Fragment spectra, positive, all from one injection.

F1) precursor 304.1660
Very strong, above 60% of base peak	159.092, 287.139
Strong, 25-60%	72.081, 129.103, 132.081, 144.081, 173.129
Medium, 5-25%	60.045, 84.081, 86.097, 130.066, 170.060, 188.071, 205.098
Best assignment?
Tentatively tryptophylvaline, CC(C)C(NC(=O)C(N)Cc1c[nH]c2ccccc12)C(=O)O or a related isomer (C16H21N3O3, [M+H]+). Likely class: Carboxylic acids and derivatives. (p = 0.67). tR 2.3 min.
Annotated peaks: 60.045 = C2H6NO+; 72.081 = C4H10N+; 84.081 = C5H10N+; 86.097 = C5H12N+; 129.103 = C6H13N2O+; 130.066 = C9H8N+; 132.081 = C9H10N+; 144.081 = C10H10N+; 159.092 = C10H11N2+; 170.060 = C11H8NO+; 173.129 = C8H17N2O2+; 188.071 = C11H10NO2+; 205.098 = C11H13N2O2+ loss of C5H9NO; 287.139 = C16H19N2O3+ loss of NH3
Chance of each structure for C16H21N3O3 [M+H]+: tryptophylvaline, CC(C)C(NC(=O)C(N)Cc1c[nH]c2ccccc12)C(=O)O: 0.67; something else: 0.33

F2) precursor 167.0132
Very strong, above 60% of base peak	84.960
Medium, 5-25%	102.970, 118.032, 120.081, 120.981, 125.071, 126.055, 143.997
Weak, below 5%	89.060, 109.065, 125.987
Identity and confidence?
Reads as calcium adduct ion (CaC5H7N2O2+). (p = 0.86). tR 2.3 min.

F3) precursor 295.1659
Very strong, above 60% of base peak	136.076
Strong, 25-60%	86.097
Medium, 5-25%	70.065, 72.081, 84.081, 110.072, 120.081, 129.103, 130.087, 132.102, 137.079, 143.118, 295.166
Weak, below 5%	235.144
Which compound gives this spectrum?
H-Leu-Tyr-OH, CC(C)CC(N)C(=O)NC(Cc1ccc(O)cc1)C(=O)O or a close isomer (C15H22N2O4, [M+H]+). Likely class: Carboxylic acids and derivatives. A better scan would help confirm this. (p = 0.91). tR 2.3 min.
Annotated peaks: 70.065 = C4H8N+; 72.081 = C4H10N+; 84.081 = C5H10N+; 86.097 = C5H12N+; 120.081 = C8H10N+; 129.103 = C6H13N2O+; 130.087 = C6H12NO2+; 132.102 = C6H14NO2+; 136.076 = C8H10NO+; 143.118 = C7H15N2O+; 235.144 = C13H19N2O2+ loss of C2H4O2; 295.166 = precursor
Chance of each structure for C15H22N2O4 [M+H]+: H-Leu-Tyr-OH, CC(C)CC(N)C(=O)NC(Cc1ccc(O)cc1)C(=O)O: 0.42; Ile-Tyr, CCC(C)C(N)C(=O)NC(Cc1ccc(O)cc1)C(=O)O: 0.07; something else: 0.51

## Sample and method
Sample origin: Homo sapiens
MS platform: Q Exactive
Preparation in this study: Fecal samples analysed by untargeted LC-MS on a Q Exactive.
Material: feces
Clinical group: inflammatory bowel disease
Data set: IBD Stool Samples Metabolomics
